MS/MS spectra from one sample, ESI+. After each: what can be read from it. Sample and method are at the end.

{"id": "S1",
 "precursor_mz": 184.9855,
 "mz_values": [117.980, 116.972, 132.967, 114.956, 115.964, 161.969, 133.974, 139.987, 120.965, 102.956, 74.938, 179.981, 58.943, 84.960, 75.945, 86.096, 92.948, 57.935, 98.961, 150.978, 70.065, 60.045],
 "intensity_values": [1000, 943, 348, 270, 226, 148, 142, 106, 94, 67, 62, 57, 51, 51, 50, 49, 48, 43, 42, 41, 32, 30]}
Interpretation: Reads as inorganic or metal-containing ion. RT 6.3 min.

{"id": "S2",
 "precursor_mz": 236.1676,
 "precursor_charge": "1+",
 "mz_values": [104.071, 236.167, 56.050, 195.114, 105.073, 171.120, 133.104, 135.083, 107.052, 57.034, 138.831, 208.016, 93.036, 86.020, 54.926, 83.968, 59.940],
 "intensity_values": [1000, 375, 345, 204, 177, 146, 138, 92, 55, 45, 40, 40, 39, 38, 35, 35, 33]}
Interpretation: Ranked ion formulas (unconfirmed): C11H26NO2S+ 0.59. The first would be C11H25NO2S as [M+H]+. Under C11H26NO2S+: peaks explained: 171.120 C10H19S+, 135.083 C6H15OS+, 133.104 C7H17S+, 107.052 C4H11OS+, 104.071 C4H10NO2+, 57.034 C3H5O+, 56.050 C3H6N+. RT 6.2 min.

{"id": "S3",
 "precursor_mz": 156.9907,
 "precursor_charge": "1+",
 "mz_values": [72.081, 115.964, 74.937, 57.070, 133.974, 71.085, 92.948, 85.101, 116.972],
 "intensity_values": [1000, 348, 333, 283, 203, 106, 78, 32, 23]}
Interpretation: Reads as inorganic or metal-containing ion. This scan alone may not settle the call. RT 6.2 min.

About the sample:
Sample origin: Pseudomonas aeruginosa
Instrument: Q Exactive
This injection: health: cystic fibrosis clinical isolate; extract: ethanol; material: culture; strain: isolate VVP6; medium: Lysogeny Broth (LB)
Project: P aeruginosa specialized metabolome
